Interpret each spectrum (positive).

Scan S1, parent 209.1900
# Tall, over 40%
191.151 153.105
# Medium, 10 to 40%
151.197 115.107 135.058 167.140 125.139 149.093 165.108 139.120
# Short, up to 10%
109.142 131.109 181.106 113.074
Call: The ion is C14H25O+. This scan alone may not settle the call. Much of the strong signal is not assigned to this ion. Retention 12.1 min.

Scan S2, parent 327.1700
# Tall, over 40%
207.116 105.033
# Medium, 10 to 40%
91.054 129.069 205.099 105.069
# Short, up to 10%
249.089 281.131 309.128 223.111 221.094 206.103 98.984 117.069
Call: Tentative composition C19H23N2O3+. Retention 12.8 min.
Peak formulas, by exact mass: 91.054 = C7H7+; 105.033 = C7H5O+; 105.069 = C8H9+; 117.069 = C9H9+; 129.069 = C10H9+; 205.099 = C16H13+; 207.116 = C16H15+; 221.094 = C16H13O+; 223.111 = C16H15O+; 249.089 = C17H13O2+ loss of C2H10N2O

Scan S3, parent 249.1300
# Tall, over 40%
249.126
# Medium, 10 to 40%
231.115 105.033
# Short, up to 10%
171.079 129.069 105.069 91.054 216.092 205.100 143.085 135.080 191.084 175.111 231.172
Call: Fragments with one fitting formula: 143.085 C11H11+, 129.069 C10H9+, 105.069 C8H9+, 91.054 C7H7+. Possible markers: 91.054 (benzyl or tropylium). Retention 12.6 min.

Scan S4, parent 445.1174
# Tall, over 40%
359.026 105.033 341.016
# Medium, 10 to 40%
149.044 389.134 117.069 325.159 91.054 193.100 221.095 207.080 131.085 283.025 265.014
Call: Fragments with one fitting formula: 131.085 C10H11+, 117.069 C9H9+, 91.054 C7H7+. Possible markers: 91.054 (benzyl or tropylium). Retention 12.7 min.

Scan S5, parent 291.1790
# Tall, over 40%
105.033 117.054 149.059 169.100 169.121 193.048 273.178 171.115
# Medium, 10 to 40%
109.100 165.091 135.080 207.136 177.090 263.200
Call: Fragments with one fitting formula: 135.080 C9H11O+, 117.054 C5H9O3+, 109.100 C8H13+. Ranked ion formulas (unconfirmed): C14H27O6+, score 0.28. Retention 12.8 min.

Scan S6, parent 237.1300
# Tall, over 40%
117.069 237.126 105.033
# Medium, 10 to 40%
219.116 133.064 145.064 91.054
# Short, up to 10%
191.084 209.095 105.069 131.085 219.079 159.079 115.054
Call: Fragments with one fitting formula: 131.085 C10H11+, 117.069 C9H9+, 105.069 C8H9+, 91.054 C7H7+. Retention 13.2 min.

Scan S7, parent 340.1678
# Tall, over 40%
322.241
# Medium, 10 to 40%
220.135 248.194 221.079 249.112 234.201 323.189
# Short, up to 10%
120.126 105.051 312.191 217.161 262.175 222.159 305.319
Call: The ion is C24H22NO+. This scan alone may not settle the call. Much of the strong signal is not assigned to this ion. Retention 12.5 min.

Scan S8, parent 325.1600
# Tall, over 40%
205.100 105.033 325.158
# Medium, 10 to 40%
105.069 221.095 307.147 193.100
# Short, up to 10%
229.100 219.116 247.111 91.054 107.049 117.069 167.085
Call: Fragments with one fitting formula: 105.069 C8H9+, 91.054 C7H7+. Ranked ion formulas (unconfirmed): C21H25OS+, score 0.23. Retention 12.2 min.

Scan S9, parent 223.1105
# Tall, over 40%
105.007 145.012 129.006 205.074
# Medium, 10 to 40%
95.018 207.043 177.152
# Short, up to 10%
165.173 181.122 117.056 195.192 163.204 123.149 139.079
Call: The ion is C16H15O+. This scan alone may not settle the call. Much of the strong signal is not assigned to this ion. Retention 12.0 min.

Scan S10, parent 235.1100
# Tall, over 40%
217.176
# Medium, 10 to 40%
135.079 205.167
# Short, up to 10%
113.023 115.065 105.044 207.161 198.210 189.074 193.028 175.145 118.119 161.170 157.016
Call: The ion is C17H15O+. This scan alone may not settle the call. Much of the strong signal is not assigned to this ion. Retention 11.9 min.

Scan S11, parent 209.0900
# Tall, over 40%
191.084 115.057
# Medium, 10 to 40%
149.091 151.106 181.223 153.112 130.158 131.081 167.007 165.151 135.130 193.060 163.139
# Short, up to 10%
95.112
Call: No annotation. Retention 13.1 min.

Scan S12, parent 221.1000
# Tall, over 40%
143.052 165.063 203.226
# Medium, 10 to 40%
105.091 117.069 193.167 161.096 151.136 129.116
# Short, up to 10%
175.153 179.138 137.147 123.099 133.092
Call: Losses from the precursor: C6H6 to 143.052. Fragments with one fitting formula: 117.069 C9H9+, 105.091 C5H13O2+. Retention 12.8 min.

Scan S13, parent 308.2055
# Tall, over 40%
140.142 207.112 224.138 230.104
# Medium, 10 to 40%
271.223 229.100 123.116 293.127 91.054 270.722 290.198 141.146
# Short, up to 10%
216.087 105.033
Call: Fragments with one fitting formula: 140.142 C9H18N+, 91.054 C7H7+. Retention 12.8 min.

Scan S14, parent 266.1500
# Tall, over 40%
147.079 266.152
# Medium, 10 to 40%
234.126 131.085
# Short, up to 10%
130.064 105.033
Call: Likely formula C18H19NO ([M+H]+, ion C18H20NO+). Retention 12.8 min.
Peak formulas, by exact mass: 130.064 = C9H8N+; 131.085 = C10H11+; 147.079 = C10H11O+; 234.126 = C17H16N+ loss of CH4O; 266.152 = C18H20NO+ (precursor)

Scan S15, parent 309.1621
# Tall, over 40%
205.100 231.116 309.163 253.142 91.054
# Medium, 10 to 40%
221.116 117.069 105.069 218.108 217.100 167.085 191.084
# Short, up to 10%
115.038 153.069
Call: Losses from the precursor: C6H6 to 231.116. Fragments with one fitting formula: 117.069 C9H9+, 105.069 C8H9+, 91.054 C7H7+. Possible markers: 91.054 (benzyl or tropylium). Retention 12.6 min.

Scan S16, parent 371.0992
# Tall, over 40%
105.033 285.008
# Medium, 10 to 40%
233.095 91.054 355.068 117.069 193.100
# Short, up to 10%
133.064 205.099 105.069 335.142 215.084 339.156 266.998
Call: Fragments with one fitting formula: 117.069 C9H9+, 105.069 C8H9+, 91.054 C7H7+. Possible markers: 91.054 (benzyl or tropylium). Retention 13.0 min.

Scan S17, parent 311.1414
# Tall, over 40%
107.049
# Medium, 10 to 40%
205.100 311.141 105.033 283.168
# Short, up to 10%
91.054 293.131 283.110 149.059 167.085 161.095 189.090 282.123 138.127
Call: Ranked ion formulas (unconfirmed): C23H19O+, score 0.85; C15H23N2O3S+, score 0.14. Assuming C23H19O+: fragment formulas: 293.131 C23H17+, 283.110 C21H15O+, 205.100 C16H13+, 107.049 C7H7O+, 105.033 C7H5O+, 91.054 C7H7+. Retention 11.8 min.

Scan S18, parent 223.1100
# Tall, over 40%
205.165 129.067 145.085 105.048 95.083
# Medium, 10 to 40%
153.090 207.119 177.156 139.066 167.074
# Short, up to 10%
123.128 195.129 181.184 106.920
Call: The ion is C16H15O+. This scan alone may not settle the call. Much of the strong signal is not assigned to this ion. Retention 13.1 min.

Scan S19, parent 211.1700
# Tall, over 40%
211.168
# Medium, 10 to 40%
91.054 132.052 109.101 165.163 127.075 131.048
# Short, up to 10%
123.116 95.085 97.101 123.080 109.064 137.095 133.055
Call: Fragments with one fitting formula: 165.163 C12H21+, 123.116 C9H15+, 109.101 C8H13+, 97.101 C7H13+, 95.085 C7H11+. Retention 12.5 min.

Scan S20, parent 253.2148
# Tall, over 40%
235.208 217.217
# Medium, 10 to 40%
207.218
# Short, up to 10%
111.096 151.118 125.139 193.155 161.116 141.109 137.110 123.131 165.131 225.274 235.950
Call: Tentative composition C16H29O2+. Much of the strong signal is not assigned to this ion. Retention 12.4 min.

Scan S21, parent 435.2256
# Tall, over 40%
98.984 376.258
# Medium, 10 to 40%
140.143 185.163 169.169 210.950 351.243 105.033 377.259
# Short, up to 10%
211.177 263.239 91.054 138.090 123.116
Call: Fragments with one fitting formula: 169.169 C10H21N2+, 140.143 C9H18N+, 123.116 C9H15+, 91.054 C7H7+. Retention 11.9 min.

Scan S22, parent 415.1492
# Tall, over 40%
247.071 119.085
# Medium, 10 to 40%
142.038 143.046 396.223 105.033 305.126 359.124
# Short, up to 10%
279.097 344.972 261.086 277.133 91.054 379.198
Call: Fragments with one fitting formula: 119.085 C9H11+, 91.054 C7H7+. Ranked ion formulas (unconfirmed): C19H28O8P+, score 0.39. Retention 12.2 min.

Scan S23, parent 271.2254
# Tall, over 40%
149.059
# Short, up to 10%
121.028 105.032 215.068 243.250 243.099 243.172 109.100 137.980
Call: Tentative composition C16H31O3+. This ion alone may not settle the call. Retention 12.8 min.

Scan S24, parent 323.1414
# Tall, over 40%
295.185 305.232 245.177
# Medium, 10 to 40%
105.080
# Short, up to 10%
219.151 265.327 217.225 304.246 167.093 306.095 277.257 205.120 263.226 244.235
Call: The ion is C24H19O+. This scan alone may not settle the call. Much of the strong signal is not assigned to this ion. Retention 12.0 min.

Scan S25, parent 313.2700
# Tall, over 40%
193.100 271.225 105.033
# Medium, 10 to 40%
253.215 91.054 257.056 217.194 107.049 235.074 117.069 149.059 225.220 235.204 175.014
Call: Fragments with one fitting formula: 107.049 C7H7O+, 91.054 C7H7+. Possible markers: 91.054 (benzyl or tropylium). Retention 12.3 min.

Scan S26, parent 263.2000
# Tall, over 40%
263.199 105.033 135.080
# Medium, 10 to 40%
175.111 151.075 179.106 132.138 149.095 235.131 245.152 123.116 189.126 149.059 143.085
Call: Tentative composition C17H27O2+. Retention 12.6 min.
Peak formulas, by exact mass: 105.033 = C7H5O+; 123.116 = C9H15+; 135.080 = C9H11O+; 143.085 = C11H11+; 149.059 = C9H9O2+; 149.095 = C10H13O+; 151.075 = C9H11O2+; 175.111 = C12H15O+ loss of C5H12O; 179.106 = C11H15O2+ loss of C6H12; 189.126 = C13H17O+ loss of C4H10O; 263.199 = C17H27O2+ (precursor)

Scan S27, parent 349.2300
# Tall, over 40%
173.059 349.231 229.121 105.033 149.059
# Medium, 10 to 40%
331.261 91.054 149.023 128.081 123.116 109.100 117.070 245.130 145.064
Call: Fragments with one fitting formula: 123.116 C9H15+, 117.070 C9H9+, 109.100 C8H13+, 91.054 C7H7+. Possible markers: 91.054 (benzyl or tropylium). Retention 12.9 min.

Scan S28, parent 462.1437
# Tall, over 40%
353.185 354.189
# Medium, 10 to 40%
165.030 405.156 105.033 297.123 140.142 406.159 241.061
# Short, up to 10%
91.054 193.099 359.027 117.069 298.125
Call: Fragments with one fitting formula: 140.142 C9H18N+, 117.069 C9H9+, 91.054 C7H7+. Retention 13.0 min.

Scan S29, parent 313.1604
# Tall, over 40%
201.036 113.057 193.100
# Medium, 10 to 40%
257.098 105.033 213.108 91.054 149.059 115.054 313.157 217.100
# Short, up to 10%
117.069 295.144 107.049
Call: Losses from the precursor: C4H8 to 257.098. Fragments with one fitting formula: 117.069 C9H9+, 115.054 C9H7+, 91.054 C7H7+. Possible markers: 91.054 (benzyl or tropylium). Retention 13.4 min.

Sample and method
Sample origin: Homo sapiens
Acquired on: LTQ Orbitrap Velos
Sample metadata: treatment: icMERS-CoV infection; time: 48 h; method: lipidomics, positive mode, LC-MS/MS, LTQ Orbitrap Velos; extract: MPLEx chloroform/methanol, lipid phase; material: primary human airway epithelial cells
Project: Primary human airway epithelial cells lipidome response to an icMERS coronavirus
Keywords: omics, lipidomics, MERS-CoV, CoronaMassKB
